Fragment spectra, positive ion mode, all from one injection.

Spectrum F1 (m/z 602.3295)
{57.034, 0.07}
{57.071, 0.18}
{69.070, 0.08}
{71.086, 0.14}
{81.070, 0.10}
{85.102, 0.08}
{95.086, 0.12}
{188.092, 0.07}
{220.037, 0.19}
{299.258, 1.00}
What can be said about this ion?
Fragments with one fitting formula: 95.086 C7H11+, 85.102 C6H13+, 81.070 C6H9+, 71.086 C5H11+, 69.070 C5H9+, 57.071 C4H9+, 57.034 C3H5O+. Tentative formulas, best first: C26H53NO12P+, score 0.39; C31H49NNaO9+, score 0.11. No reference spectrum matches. Retention 5.1 min.

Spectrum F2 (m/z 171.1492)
{55.055, 0.11} <C4H7+>
{72.045, 0.88} <C3H6NO+ loss of C6H13N>
{83.086, 0.25} <C6H11+ loss of C3H8N2O>
{89.071, 1.00} <C3H9N2O+ loss of C6H10>
{100.113, 0.22} <C6H14N+ loss of C3H5NO>
{171.149, 0.82} <precursor>
What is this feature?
Likely formula C9H18N2O ([M+H]+, ion C9H19N2O+). (p = 0.89). Retention 5.3 min.
Possible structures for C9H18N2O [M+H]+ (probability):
- 3-Cyclohexyl-1,1-dimethylurea, CN(C)C(=O)NC1CCCCC1, p=0.28
- something else, p=0.72

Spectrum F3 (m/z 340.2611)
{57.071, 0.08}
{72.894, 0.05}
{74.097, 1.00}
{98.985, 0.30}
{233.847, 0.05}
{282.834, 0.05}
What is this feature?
Fragments with one fitting formula: 74.097 C4H12N+, 57.071 C4H9+. No confident formula. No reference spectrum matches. Retention 5.6 min.

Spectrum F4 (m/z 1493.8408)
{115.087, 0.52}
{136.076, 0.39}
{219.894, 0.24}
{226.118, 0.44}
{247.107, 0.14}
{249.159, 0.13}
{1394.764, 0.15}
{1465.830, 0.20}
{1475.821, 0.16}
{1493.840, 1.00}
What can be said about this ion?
[M+H]+ of C74H114N12O20; a weak lead is CCCCCCCCCCCCCCCC(O)CC(=O)NC(CCC(=O)O)C(=O)NC(CCCN)C(=O)NC1Cc2ccc(cc2)OC(=O)C(C(C)CC)NC(=O)C(Cc2ccc(O)cc2)NC(=O)C(CCC(N)=O)NC(=O)C2CCCN2C(=O)C(C)NC(=O)C(CCC(=O)O)NC(=O)C(C(C)O)NC1=O or something close to it. Class: Peptidomimetics. What was isolated is the M+2 isotope of that ion. (p = 0.52). Retention 5.1 min.

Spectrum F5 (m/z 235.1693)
{57.071, 0.37} <C4H9+ (piece *C(C)(C)C)>
{123.044, 0.03} <C7H7O2+>
{124.847, 0.02}
{179.107, 0.35} <C11H15O2+ (piece *c1cc(C=O)cc(C(C)(C)C)c1O)>
{202.885, 0.02}
{235.169, 1.00} <precursor>
What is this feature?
Likely 3,5-Ditert-butyl-4-hydroxybenzaldehyde, CC(C)(C)c1cc(C=O)cc(C(C)(C)C)c1O (C15H22O2, [M+H]+). (p = 0.88). Retention 5.7 min.
Possible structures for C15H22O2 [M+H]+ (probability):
- 3,5-Ditert-butyl-4-hydroxybenzaldehyde, CC(C)(C)c1cc(C=O)cc(C(C)(C)C)c1O, p=0.88
- 3,5-Di-tert-butylsalicylaldehyde, CC(C)(C)c1cc(C=O)c(O)c(C(C)(C)C)c1, p=0.06
- something else, p=0.06

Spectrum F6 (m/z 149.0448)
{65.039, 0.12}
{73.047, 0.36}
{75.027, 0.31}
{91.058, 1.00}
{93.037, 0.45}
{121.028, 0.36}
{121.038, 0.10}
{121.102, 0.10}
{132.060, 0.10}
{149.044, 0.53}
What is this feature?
No confident formula. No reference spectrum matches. Retention 4.9 min.

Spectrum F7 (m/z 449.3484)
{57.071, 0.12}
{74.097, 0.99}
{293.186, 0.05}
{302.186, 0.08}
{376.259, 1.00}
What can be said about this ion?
Tentative formulas, best first: C25H45N4O3+, score 0.75. The first would be C25H44N4O3 as [M+H]+. Assuming C25H45N4O3+: fragment formulas: 376.259 C21H34N3O3+, 293.186 C16H25N2O3+, 74.097 C4H12N+, 57.071 C4H9+. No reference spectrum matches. Retention 5.0 min.

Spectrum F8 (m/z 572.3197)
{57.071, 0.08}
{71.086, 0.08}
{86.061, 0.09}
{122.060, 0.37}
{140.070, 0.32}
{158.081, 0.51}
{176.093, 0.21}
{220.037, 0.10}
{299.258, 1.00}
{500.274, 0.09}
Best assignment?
Fragments with one fitting formula: 158.081 C7H12NO3+, 122.060 C7H8NO+, 86.061 C4H8NO+, 71.086 C5H11+, 57.071 C4H9+. Tentative formulas, best first: C25H51NO11P+, score 0.44. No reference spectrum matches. Retention 5.2 min.

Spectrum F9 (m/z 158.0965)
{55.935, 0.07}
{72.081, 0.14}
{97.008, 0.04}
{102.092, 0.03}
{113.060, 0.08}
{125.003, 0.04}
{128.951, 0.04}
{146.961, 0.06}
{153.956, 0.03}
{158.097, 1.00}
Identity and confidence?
No confident formula. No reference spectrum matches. Retention 5.5 min.

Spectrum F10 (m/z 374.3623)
{57.071, 0.04} <C4H9+>
{70.066, 0.05} <C4H8N+>
{84.045, 0.04} <C4H6NO+>
{88.076, 0.14} <C4H10NO+>
{102.092, 0.06} <C5H12NO+>
{215.038, 0.04}
{272.885, 0.04}
{312.327, 0.62} <C20H42NO+ loss of C2H6O2>
{356.352, 0.05} <C22H46NO2+ loss of H2O>
{374.363, 1.00} <precursor>
What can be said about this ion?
[M+H]+ of C22H47NO3; a weak lead is 2-[hexadecyl-[2-(2-hydroxyethoxy)ethyl]amino]ethanol, CCCCCCCCCCCCCCCCN(CCO)CCOCCO or something close to it. (p = 0.60). Retention 5.1 min.
Possible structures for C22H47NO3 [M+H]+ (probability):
- 2-[hexadecyl-[2-(2-hydroxyethoxy)ethyl]amino]ethanol, CCCCCCCCCCCCCCCCN(CCO)CCOCCO, p=0.60
- something else, p=0.40

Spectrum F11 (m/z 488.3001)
{57.071, 0.10} <C4H9+>
{74.097, 1.00} <C4H12N+>
{119.086, 0.40} <C9H11+>
{135.081, 0.08} <C9H11O+>
{218.816, 0.09}
{218.843, 0.06}
Annotation?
Ion formula probably C28H42NO6+. This scan alone may not settle the call. (p = 0.78). Retention 5.2 min.

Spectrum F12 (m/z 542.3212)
{55.055, 0.04} <C4H7+>
{67.055, 0.10} <C5H7+>
{69.070, 0.10} <C5H9+>
{81.070, 0.13} <C6H9+>
{86.097, 0.27} <C5H12N+>
{95.086, 0.11} <C7H11+>
{146.982, 1.00} <C2H5NaO4P+>
{337.274, 0.30} <C21H37O3+>
{483.248, 0.33} <C23H41NaO7P+ loss of C3H9N>
{542.320, 0.05} <precursor>
Best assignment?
Probably LPC 18:2, C26H50NO7P, as [M+Na]+. (p = 0.83). Retention 5.4 min.

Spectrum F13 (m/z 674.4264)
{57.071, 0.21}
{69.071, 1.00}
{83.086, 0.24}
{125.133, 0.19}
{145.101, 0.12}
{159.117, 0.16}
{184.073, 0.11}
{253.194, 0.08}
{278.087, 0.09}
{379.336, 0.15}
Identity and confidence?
Tentative formulas, best first: C38H60NO9+, score 0.70. The first would be C38H59NO9 as [M+H]+. Assuming C38H60NO9+: assigned ions: 379.336 C28H43+, 278.087 C10H16NO8+, 159.117 C12H15+, 145.101 C11H13+, 125.133 C9H17+, 83.086 C6H11+, 69.071 C5H9+, 57.071 C4H9+. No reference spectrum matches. Retention 5.8 min.

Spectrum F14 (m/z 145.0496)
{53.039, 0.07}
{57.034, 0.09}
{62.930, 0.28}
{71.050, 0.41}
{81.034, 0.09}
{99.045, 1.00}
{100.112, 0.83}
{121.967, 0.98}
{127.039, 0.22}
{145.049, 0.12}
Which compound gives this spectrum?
The ion is C6H9O4+. May be an in-source fragment. Much of the strong signal is not assigned to this ion. Retention 5.5 min.

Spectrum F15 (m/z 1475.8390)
{115.087, 0.36} <C5H11N2O+>
{136.076, 0.22} <C8H10NO+>
{226.119, 0.39} <C10H16N3O3+>
{249.160, 0.13} <C14H21N2O2+>
{994.488, 0.16}
{1108.567, 0.13}
{1376.774, 0.15} <C69H106N11O18+ loss of C5H9NO>
{1447.849, 0.23} <C73H115N12O18+ loss of CO>
{1457.833, 0.17} <C74H113N12O18+ loss of H2O>
{1475.840, 1.00} <precursor>
Best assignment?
Likely formula C74H114N12O19 ([M+H]+, ion C74H115N12O19+). Class: Peptidomimetics. (p = 0.95). Retention 5.3 min.
Possible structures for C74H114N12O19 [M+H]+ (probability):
- SNA-60-367-17, CCC(C)C1N=C(O)C(Cc2ccc(O)cc2)N=C(O)C(CCC(N)=O)N=C(O)C2CCCN2C(=O)C(C(C)C)N=C(O)C(CCC(=O)O)N=C(O)C(C(C)O)N=C(O)C(NC(=O)C(CCCN)NC(=O)C(CCC(=O)O)NC(=O)CCCCCCCCCCCCC(C)C)Cc2ccc(cc2)OC1=O, p=0.19
- SNA-60-367-18, CCCCCCCCCCCCCCCC(=O)NC(CCC(=O)O)C(=O)NC(CCCN)C(=O)NC1Cc2ccc(cc2)OC(=O)C(C(C)CC)N=C(O)C(Cc2ccc(O)cc2)N=C(O)C(CCC(N)=O)N=C(O)C2CCCN2C(=O)C(C(C)C)N=C(O)C(CCC(=O)O)N=C(O)C(C(C)O)N=C1O, p=0.16
- something else, p=0.65

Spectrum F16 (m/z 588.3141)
{57.070, 0.08} <C4H9+>
{106.066, 0.08} <C7H8N+>
{122.060, 0.26} <C7H8NO+>
{140.071, 0.13} <C7H10NO2+>
{152.071, 0.15} <C8H10NO2+>
{188.092, 0.34} <C8H14NO4+>
{220.036, 0.08}
{285.242, 1.00} <C17H33O3+>
{486.261, 0.13}
{504.273, 0.09} <C24H43NO8P+ loss of CH8O4>
Identity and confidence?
Ion formula probably C25H51NO12P+. (p = 0.50). Retention 4.9 min.

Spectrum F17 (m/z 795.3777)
{98.985, 0.82} <H4O4P+>
{109.029, 0.36} <C6H5O2+>
{127.039, 1.00} <C6H7O3+>
{145.050, 0.13} <C6H9O4+>
{155.010, 0.21} <C3H8O5P+>
{165.055, 0.06} <C9H9O3+>
{173.021, 0.34} <C3H10O6P+>
{183.006, 0.27} <C4H8O6P+>
{225.017, 0.10} <C6H10O7P+>
{281.039, 0.07}
Annotation?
Ion formula probably C33H64O19P+. (p = 0.54). Retention 5.7 min.

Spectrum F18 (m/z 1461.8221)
{102.055, 0.16} <C4H8NO2+>
{115.087, 0.53} <C5H11N2O+>
{136.076, 0.28} <C8H10NO+>
{217.813, 0.24}
{226.119, 0.49} <C10H16N3O3+>
{235.145, 0.20} <C13H19N2O2+>
{980.474, 0.24}
{1362.765, 0.19}
{1433.824, 0.24}
{1461.823, 1.00} <precursor>
What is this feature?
Likely formula C73H112N12O19 ([M+H]+, ion C73H113N12O19+). Class: Peptidomimetics. (p = 0.88). Retention 5.2 min.

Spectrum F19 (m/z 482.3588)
{70.066, 0.26} <C4H8N+>
{84.045, 0.13} <C4H6NO+>
{102.055, 0.24} <C4H8NO2+>
{115.087, 1.00} <C5H11N2O+>
{218.039, 0.25}
{303.327, 0.06}
What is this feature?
Likely formula C26H47N3O5 ([M+H]+, ion C26H48N3O5+). (p = 0.78). Retention 5.7 min.
Possible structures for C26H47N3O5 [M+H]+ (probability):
- CCCCCCCCCCCCCCCC(=O)NC(CCC(=O)O)C(=O)NC1CCCNC1=O (in silico), p=0.13
- something else, p=0.87

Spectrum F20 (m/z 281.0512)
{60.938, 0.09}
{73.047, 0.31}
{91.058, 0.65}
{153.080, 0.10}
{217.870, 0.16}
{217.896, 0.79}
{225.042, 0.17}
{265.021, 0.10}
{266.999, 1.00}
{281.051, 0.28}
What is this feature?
Reads as siloxane background ion. (p = 0.95). Retention 5.8 min.

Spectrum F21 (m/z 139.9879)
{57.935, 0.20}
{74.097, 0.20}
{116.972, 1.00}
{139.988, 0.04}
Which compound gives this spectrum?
Reads as inorganic or metal-containing ion. This scan alone may not settle the call. (p = 0.78). Retention 5.5 min.

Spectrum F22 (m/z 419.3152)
{57.071, 0.52} <C4H9+>
{65.888, 0.04}
{71.086, 1.00} <C5H11+>
{80.915, 0.04}
{85.102, 0.48} <C6H13+>
{149.023, 0.91} <C8H5O3+>
{218.258, 0.31}
{285.304, 0.04}
{303.345, 0.05}
{375.323, 0.04}
What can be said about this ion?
Likely formula C26H42O4 ([M+H]+, ion C26H43O4+). Class: Benzene and substituted derivatives. (p = 0.96). Retention 5.3 min.
Possible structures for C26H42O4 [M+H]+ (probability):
- Diisononyl phthalate, CC(C)CCCCCCOC(=O)c1ccccc1C(=O)OCCCCCCC(C)C, p=0.30
- Bis(3,5,5-trimethylhexyl) phthalate, CC(CCOC(=O)c1ccccc1C(=O)OCCC(C)CC(C)(C)C)CC(C)(C)C, p=0.05
- bis(2,4-dimethylheptyl) benzene-1,2-dicarboxylate, CCCC(C)CC(C)COC(=O)c1ccccc1C(=O)OCC(C)CC(C)CCC, p=0.03
- something else, p=0.62

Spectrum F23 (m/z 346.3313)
{57.071, 0.06} <C4H9+>
{70.066, 0.09} <C4H8N+>
{85.101, 0.03} <C6H13+>
{88.076, 0.21} <C4H10NO+>
{102.092, 0.10} <C5H12NO+>
{284.258, 0.03} <C17H34NO2+ loss of C3H10O>
{284.295, 0.65} <C18H38NO+ loss of C2H6O2>
{328.321, 0.05} <C20H42NO2+ loss of H2O>
{346.332, 1.00} <precursor>
Identity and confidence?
[M+H]+ of C20H43NO3; a weak lead is 2-[2-(2-hydroxyethoxy)ethyl-tetradecylamino]ethanol, CCCCCCCCCCCCCCN(CCO)CCOCCO or something close to it. (p = 0.54). Retention 4.7 min.
Possible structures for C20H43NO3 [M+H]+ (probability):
- 2-[2-(2-hydroxyethoxy)ethyl-tetradecylamino]ethanol, CCCCCCCCCCCCCCN(CCO)CCOCCO, p=0.54
- something else, p=0.46

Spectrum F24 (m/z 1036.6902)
{72.081, 0.14} <C4H10N+>
{84.045, 0.24} <C4H6NO+>
{86.097, 1.00} <C5H12N+>
{102.055, 0.18} <C4H8NO2+>
{199.180, 0.27}
{201.123, 0.17}
{222.907, 0.12}
{227.175, 0.20}
{352.247, 0.13} <C16H30N7O2+>
{370.259, 0.16}
Identity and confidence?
Likely formula C53H93N7O13 ([M+H]+, ion C53H94N7O13+). Class: Peptidomimetics. (p = 0.98). Retention 5.5 min.
Possible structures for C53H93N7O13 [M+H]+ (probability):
- Surfactin C, CC(C)CCCCCCCCCC1CC(O)=NC(CCC(=O)O)C(O)=NC(CC(C)C)C(O)=NC(CC(C)C)C(O)=NC(C(C)C)C(O)=NC(CC(=O)O)C(O)=NC(CC(C)C)C(O)=NC(CC(C)C)C(=O)O1, p=0.30
- CCCCCCCCCCCCC1CC(=O)NC(CCC(=O)O)C(=O)NC(CC(C)C)C(=O)NC(CC(C)C)C(=O)NC(C(C)C)C(=O)NC(CC(=O)O)C(=O)NC(CC(C)C)C(=O)NC(CC(C)C)C(=O)O1, p=0.15
- CC(C)CCCCCCCCCCC1OC(=O)C(CC(C)C)NC(=O)C(CC(C)C)NC(=O)C(CC(=O)O)NC(=O)C(C(C)C)NC(=O)C(CC(C)C)NC(=O)C(CC(C)C)NC(=O)C(CCC(=O)O)NC1=O, p=0.07
- CCC(C)CCCCCCCCC1CC(O)=NC(CCC(=O)O)C(O)=NC(CC(C)C)C(O)=NC(CC(C)C)C(O)=NC(C(C)C)C(O)=NC(CC(=O)O)C(O)=NC(CC(C)C)C(O)=NC(CC(C)C)C(=O)O1, p=0.06
- CCC(C)CCCCCCCCC1CC(=O)NC(CCC(=O)O)C(=O)NC(CC(C)C)C(=O)NC(CC(C)C)C(=O)NC(C(C)C)C(=O)NC(CC(=O)O)C(=O)NC(CC(C)C)C(=O)NC(C(C)CC)C(=O)O1, p=0.05
- something else, p=0.37

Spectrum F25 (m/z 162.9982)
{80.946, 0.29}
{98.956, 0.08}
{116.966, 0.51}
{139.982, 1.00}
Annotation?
Reads as inorganic or metal-containing ion. (p = 0.80). Retention 4.7 min.

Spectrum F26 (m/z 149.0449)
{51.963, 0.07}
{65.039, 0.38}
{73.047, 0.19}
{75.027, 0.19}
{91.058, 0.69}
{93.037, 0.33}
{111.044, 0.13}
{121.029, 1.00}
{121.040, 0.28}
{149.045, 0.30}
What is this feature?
Fragments with one fitting formula: 111.044 C6H7O2+. No confident formula. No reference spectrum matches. Retention 5.6 min.

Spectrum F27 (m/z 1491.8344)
{115.087, 0.46} <C5H11N2O+>
{136.076, 0.32} <C8H10NO+>
{226.119, 0.46} <C10H16N3O3+>
{249.160, 0.15} <C14H21N2O2+>
{389.182, 0.13}
{994.488, 0.18}
{1392.765, 0.16} <C69H106N11O19+ loss of C5H9NO>
{1463.849, 0.23}
{1473.812, 0.13}
{1491.833, 1.00} <precursor>
Which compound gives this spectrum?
Likely formula C74H114N12O20 ([M+H]+, ion C74H115N12O20+). Class: Peptidomimetics. (p = 0.97). Retention 5.1 min.
Possible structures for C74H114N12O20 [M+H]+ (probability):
- Plipastatin B 1, CCCCCCCCCCCCCC(O)CC(=O)NC(CCC(=O)O)C(=O)NC(CCCN)C(=O)NC1Cc2ccc(cc2)OC(=O)C(C(C)CC)NC(=O)C(Cc2ccc(O)cc2)NC(=O)C(CCC(N)=O)NC(=O)C2CCCN2C(=O)C(C(C)C)NC(=O)C(CCC(=O)O)NC(=O)C(C(C)O)NC1=O, p=0.29
- SNA-60-367-8, CCCCCCCCCCCCCCC(O)CC(=O)NC(CCC(=O)O)C(=O)NC(CCCN)C(=O)NC1Cc2ccc(cc2)OC(=O)C(C(C)C)NC(=O)C(Cc2ccc(O)cc2)NC(=O)C(CCC(N)=O)NC(=O)C2CCCN2C(=O)C(C(C)C)NC(=O)C(CCC(=O)O)NC(=O)C(C(C)O)NC1=O, p=0.07
- SNA-60-367-5, CCC(C)C1N=C(O)C(Cc2ccc(O)cc2)N=C(O)C(CCC(N)=O)N=C(O)C2CCCN2C(=O)C(C(C)C)N=C(O)C(CCC(=O)O)N=C(O)C(C(C)O)N=C(O)C(NC(=O)C(CCCN)NC(=O)C(CCC(=O)O)NC(=O)CC(O)CCCCCCCCCCC(C)C)Cc2ccc(cc2)OC1=O, p=0.04
- something else, p=0.60

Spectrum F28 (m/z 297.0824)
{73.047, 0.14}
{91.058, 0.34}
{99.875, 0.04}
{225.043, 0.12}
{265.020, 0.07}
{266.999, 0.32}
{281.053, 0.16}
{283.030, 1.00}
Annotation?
Likely iron adduct ion: FeC10H25O4S+. (p = 0.68). Retention 5.8 min.

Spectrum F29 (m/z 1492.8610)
{115.087, 0.36} <C5H11N2O+>
{136.075, 0.22} <C8H10NO+>
{226.119, 0.26} <C10H16N3O3+>
{227.120, 0.12}
{249.160, 0.12} <C14H21N2O2+>
{996.484, 0.15}
{1393.774, 0.15} <C69H107N11O19+•>
{1464.831, 0.15}
{1474.829, 0.19}
{1492.866, 1.00} <precursor>
What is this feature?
Ion formula probably C74H118N13O19+. This ion alone may not settle the call. (p = 0.85). Retention 5.4 min.

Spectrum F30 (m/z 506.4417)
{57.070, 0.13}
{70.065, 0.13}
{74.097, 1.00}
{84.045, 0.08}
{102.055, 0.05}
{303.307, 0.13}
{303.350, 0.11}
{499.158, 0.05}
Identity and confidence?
Fragments with one fitting formula: 102.055 C4H8NO2+, 84.045 C4H6NO+, 74.097 C4H12N+, 70.065 C4H8N+, 57.070 C4H9+. Tentative formulas, best first: C28H60NO6+, score 0.79. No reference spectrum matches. Retention 5.1 min.

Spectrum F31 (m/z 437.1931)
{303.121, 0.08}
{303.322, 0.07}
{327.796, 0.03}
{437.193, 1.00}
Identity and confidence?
Ion formula probably C24H30NaO6+. Retention 5.4 min.

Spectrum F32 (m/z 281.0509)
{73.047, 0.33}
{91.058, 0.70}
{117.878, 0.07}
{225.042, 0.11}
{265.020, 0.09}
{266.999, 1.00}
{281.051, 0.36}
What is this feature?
Reads as siloxane background ion. (p = 0.95). Retention 4.8 min.

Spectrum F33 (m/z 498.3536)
{70.066, 0.38} <C4H8N+>
{84.045, 0.22} <C4H6NO+>
{102.055, 0.47} <C4H8NO2+>
{115.087, 1.00} <C5H11N2O+>
{254.248, 0.13} <C16H32NO+>
Annotation?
Likely formula C26H47N3O6 ([M+H]+, ion C26H48N3O6+). (p = 0.81). Retention 5.5 min.

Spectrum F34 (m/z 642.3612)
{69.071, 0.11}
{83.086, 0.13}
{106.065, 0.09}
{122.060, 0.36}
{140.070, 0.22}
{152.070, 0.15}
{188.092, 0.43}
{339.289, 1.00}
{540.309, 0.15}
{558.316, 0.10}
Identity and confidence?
Fragments with one fitting formula: 122.060 C7H8NO+, 106.065 C7H8N+, 83.086 C6H11+, 69.071 C5H9+. No confident formula. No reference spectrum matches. Retention 5.5 min.

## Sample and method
Organisms in the study include: Botrytis cinerea, Bacillus subtilis
Acquired on: Q Exactive HF
Study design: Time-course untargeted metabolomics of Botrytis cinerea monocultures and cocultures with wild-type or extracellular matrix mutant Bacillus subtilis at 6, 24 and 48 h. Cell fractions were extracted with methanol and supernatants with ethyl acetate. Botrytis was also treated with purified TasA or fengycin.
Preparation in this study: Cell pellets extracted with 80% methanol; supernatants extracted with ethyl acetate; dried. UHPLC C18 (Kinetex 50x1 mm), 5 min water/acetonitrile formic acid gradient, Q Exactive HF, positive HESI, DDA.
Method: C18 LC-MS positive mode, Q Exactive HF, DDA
Study: Botrytis-Bacillus - Interaction
